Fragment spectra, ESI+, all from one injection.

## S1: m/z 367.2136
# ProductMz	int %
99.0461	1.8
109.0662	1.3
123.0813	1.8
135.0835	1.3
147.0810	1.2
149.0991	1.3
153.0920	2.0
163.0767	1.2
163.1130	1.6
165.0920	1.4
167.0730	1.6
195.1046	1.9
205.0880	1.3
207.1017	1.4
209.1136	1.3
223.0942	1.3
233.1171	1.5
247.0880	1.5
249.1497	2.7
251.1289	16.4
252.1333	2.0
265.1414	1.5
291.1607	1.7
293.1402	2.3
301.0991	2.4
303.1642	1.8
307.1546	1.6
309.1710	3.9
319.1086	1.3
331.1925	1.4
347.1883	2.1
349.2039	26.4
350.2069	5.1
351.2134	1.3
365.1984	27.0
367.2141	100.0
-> Best ion formula, uncertain: C20H31O6+. (p = 0.64). Eluted at 3.8 min.
Assigned peaks: m/z 109.0662 C7H9O+ | m/z 123.0813 C8H11O+ | m/z 147.0810 C10H11O+ | m/z 153.0920 C9H13O2+ | m/z 163.0767 C10H11O2+ | m/z 163.1130 C11H15O+ | m/z 165.0920 C10H13O2+ | m/z 205.0880 C12H13O3+ (loss of C8H18O3) | m/z 207.1017 C12H15O3+ (loss of C8H16O3) | m/z 233.1171 C14H17O3+ (loss of C6H14O3) | m/z 249.1497 C15H21O3+ (loss of C5H10O3) | m/z 251.1289 C14H19O4+ (loss of C6H12O2) | m/z 291.1607 C17H23O4+ (loss of C3H8O2) | m/z 293.1402 C16H21O5+ (loss of C4H10O) | m/z 307.1546 C17H23O5+ (loss of C3H8O) | m/z 309.1710 C17H25O5+ (loss of C3H6O) | m/z 331.1925 C20H27O4+ (loss of 2 H2O) | m/z 349.2039 C20H29O5+ (loss of H2O) | m/z 367.2141 precursor

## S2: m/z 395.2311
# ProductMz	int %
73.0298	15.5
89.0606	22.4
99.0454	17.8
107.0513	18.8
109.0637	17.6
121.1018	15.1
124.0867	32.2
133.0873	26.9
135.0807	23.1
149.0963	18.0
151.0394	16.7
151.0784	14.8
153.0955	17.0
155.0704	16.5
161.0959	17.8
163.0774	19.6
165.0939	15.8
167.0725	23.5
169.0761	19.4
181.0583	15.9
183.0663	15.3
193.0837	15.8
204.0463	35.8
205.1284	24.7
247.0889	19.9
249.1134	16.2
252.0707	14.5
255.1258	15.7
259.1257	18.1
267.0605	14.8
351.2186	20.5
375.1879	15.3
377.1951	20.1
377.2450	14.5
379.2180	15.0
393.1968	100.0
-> By mass alone: 133.0873 C6H13O3+, 121.1018 C9H13+, 99.0454 C5H7O2+, 89.0606 C4H9O2+, 73.0298 C3H5O2+. Possible markers: 133.0873 (polyethylene glycol unit), 89.0606 (polyethylene glycol unit). Formula: undetermined. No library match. Eluted at 3.7 min.

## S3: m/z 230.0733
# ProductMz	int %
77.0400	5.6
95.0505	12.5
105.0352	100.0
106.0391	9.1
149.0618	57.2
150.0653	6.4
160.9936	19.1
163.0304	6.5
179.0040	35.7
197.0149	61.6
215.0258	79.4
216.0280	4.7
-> By mass alone: 77.0400 C6H5+. Formula: undetermined. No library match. Eluted at 3.7 min.

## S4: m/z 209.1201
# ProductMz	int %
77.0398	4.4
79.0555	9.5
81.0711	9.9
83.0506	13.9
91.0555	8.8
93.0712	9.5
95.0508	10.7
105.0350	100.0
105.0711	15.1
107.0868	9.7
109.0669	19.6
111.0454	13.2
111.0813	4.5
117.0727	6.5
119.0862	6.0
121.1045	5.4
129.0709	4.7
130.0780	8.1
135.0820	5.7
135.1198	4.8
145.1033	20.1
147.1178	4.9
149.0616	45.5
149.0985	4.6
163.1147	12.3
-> Precursor loses CH2O2 to 163.1147. By mass alone: 135.0820 C9H11O+, 111.0454 C6H7O2+, 107.0868 C8H11+, 105.0711 C8H9+, 95.0508 C6H7O+, 93.0712 C7H9+, 91.0555 C7H7+, 83.0506 C5H7O+, 81.0711 C6H9+, 79.0555 C6H7+. Formula: undetermined. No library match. Eluted at 3.8 min.

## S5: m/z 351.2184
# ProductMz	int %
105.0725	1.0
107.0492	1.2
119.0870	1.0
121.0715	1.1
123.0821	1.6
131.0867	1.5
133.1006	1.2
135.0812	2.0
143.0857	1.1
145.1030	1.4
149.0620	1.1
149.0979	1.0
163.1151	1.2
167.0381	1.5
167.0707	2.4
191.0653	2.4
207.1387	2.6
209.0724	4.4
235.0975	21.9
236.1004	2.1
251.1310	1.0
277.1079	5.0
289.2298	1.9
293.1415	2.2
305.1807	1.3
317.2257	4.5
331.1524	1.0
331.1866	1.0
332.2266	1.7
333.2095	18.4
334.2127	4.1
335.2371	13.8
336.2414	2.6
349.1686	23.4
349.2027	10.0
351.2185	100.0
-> Best ion formula, uncertain: C20H31O5+. Eluted at 3.8 min.

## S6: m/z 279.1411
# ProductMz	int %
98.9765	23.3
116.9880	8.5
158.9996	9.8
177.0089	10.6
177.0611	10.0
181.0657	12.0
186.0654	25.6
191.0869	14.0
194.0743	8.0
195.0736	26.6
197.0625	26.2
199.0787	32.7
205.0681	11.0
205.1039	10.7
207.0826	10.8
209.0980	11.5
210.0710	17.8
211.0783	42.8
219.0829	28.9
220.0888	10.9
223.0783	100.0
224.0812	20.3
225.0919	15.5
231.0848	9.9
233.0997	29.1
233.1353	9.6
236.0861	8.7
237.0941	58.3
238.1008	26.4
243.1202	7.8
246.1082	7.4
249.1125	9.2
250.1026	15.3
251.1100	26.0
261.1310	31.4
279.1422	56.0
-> Precursor loses H2O to 261.1310, C3H6 to 237.0941, C4H8 to 223.0783, C5H8 to 211.0783. Formula: undetermined. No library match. Eluted at 3.7 min.

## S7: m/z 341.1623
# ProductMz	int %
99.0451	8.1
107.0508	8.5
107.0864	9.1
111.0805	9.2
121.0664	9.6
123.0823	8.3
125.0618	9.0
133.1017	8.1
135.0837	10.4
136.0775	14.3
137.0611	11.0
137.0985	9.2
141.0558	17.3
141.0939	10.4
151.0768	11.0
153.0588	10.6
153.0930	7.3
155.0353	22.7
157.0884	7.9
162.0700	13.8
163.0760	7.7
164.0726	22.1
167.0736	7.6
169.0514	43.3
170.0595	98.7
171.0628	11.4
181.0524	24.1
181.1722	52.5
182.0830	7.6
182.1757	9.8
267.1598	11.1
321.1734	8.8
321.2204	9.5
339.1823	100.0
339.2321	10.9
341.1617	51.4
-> By mass alone: 153.0930 C9H13O2+, 136.0775 C8H10NO+, 133.1017 C10H13+, 121.0664 C8H9O+, 107.0864 C8H11+, 107.0508 C7H7O+, 99.0451 C5H7O2+. Formula: undetermined. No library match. Eluted at 3.7 min.

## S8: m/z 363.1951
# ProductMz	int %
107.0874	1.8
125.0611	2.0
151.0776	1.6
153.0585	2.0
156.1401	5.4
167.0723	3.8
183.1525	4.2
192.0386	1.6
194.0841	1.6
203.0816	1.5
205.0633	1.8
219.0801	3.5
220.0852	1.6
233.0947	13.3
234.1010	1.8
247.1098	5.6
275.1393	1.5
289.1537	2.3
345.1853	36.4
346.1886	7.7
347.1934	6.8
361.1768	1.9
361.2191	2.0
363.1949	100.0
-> Precursor loses H2O to 345.1853. By mass alone: 156.1401 C9H18NO+, 125.0611 C7H9O2+. Formula: undetermined. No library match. Eluted at 3.6 min.

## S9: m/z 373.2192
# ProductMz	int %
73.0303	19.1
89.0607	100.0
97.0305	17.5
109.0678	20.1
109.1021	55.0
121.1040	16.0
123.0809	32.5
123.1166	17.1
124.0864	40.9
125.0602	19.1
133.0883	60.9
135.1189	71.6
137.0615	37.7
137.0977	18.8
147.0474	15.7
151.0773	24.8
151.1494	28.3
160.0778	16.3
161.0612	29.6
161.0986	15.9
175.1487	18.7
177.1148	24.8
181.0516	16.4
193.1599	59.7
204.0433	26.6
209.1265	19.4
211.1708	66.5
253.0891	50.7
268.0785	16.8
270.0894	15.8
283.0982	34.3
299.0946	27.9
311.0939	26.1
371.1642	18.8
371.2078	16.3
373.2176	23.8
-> By mass alone: 151.1494 C11H19+, 151.0773 C9H11O2+, 137.0977 C9H13O+, 137.0615 C8H9O2+, 109.1021 C8H13+, 89.0607 C4H9O2+. Possible markers: 89.0607 (polyethylene glycol unit). Formula: undetermined. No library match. Eluted at 3.6 min.

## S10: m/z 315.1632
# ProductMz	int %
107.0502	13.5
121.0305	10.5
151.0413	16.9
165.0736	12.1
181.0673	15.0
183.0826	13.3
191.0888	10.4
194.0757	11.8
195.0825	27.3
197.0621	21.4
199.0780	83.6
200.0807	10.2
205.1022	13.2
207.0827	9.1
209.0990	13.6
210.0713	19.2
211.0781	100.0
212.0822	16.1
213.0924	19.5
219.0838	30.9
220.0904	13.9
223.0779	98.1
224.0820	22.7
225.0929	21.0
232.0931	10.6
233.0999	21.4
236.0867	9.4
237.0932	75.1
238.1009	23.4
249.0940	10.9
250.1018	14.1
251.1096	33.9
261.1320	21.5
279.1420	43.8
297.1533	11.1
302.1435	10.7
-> Precursor loses H2O to 297.1533, 2 H2O to 279.1420, 3 H2O to 261.1320. By mass alone: 107.0502 C7H7O+. Formula: undetermined. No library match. Eluted at 3.7 min.

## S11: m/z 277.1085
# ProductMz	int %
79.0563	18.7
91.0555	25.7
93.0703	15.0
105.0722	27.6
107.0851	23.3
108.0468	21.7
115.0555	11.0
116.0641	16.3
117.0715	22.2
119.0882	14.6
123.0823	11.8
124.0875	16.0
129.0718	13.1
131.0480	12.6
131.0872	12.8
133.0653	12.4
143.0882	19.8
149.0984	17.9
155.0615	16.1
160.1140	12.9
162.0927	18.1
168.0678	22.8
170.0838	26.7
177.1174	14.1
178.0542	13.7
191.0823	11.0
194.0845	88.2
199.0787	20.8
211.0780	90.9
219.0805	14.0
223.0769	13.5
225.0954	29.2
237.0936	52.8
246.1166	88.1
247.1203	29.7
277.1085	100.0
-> Precursor loses 3 H2O to 223.0769, C6H10O5 to 115.0555. By mass alone: 131.0872 C10H11+, 117.0715 C9H9+, 115.0555 C9H7+, 93.0703 C7H9+, 91.0555 C7H7+. Possible markers: 91.0555 (benzyl or tropylium). Formula: undetermined. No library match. Eluted at 3.9 min.

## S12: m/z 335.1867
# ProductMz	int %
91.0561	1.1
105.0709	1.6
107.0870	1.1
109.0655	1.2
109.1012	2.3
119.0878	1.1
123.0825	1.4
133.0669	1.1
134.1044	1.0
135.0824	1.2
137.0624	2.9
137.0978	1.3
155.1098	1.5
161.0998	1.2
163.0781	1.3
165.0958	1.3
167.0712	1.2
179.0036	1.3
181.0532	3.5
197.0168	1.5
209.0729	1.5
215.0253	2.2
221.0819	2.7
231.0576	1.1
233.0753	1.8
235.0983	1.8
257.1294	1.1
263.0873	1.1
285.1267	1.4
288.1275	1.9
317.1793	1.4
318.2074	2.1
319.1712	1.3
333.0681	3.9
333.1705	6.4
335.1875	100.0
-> Precursor loses H2O to 317.1793. By mass alone: 137.0978 C9H13O+, 109.1012 C8H13+, 107.0870 C8H11+, 105.0709 C8H9+. Formula: undetermined. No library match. Eluted at 3.9 min.

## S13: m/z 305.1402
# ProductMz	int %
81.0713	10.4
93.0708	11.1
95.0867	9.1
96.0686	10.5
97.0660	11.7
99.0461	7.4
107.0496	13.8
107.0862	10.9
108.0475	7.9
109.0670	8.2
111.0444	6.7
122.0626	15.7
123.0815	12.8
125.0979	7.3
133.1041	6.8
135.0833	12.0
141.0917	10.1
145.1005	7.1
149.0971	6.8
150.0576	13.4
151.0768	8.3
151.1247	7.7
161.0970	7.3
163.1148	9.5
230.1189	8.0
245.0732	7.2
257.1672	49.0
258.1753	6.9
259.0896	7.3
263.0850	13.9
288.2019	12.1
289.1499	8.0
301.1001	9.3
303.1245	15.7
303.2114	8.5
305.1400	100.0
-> By mass alone: 151.1247 C9H15N2+, 125.0979 C8H13O+, 107.0862 C8H11+, 97.0660 C6H9O+, 95.0867 C7H11+, 93.0708 C7H9+, 81.0713 C6H9+. Formula: undetermined. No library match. Eluted at 3.8 min.

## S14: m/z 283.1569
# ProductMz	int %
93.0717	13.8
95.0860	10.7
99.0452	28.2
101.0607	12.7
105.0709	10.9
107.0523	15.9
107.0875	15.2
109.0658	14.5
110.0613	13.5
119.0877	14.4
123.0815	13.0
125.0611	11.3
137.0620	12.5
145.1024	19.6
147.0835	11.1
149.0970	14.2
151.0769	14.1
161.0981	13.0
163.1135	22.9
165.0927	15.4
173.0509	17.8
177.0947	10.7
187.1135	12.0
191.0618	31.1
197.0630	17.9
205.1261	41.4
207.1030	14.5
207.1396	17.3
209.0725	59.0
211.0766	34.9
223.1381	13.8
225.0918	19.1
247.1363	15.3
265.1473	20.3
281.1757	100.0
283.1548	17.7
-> Precursor loses H2O to 265.1473, 2 H2O to 247.1363, C2H4O2 to 223.1381. By mass alone: 163.1135 C11H15O+, 145.1024 C11H13+, 125.0611 C7H9O2+, 110.0613 C6H8NO+, 109.0658 C7H9O+, 105.0709 C8H9+, 101.0607 C5H9O2+, 99.0452 C5H7O2+, 95.0860 C7H11+. Formula: undetermined. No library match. Eluted at 3.8 min.

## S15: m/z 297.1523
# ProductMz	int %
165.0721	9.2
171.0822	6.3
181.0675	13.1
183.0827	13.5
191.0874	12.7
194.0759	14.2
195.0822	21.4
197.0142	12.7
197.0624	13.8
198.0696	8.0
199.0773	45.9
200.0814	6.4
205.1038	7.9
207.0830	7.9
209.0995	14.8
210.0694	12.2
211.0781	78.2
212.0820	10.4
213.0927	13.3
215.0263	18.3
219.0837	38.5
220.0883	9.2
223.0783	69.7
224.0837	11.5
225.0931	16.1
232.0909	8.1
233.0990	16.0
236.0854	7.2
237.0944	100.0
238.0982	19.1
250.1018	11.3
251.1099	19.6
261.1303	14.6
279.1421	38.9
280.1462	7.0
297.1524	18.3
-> Reads as metal adduct ion. (p = 0.77). Eluted at 3.7 min.

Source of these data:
Study organism: Mus musculus
MS platform: impact
Preparation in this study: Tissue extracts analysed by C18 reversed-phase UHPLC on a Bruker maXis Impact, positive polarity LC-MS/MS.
Method: C18 RP-UHPLC positive maXis Impact
Tags: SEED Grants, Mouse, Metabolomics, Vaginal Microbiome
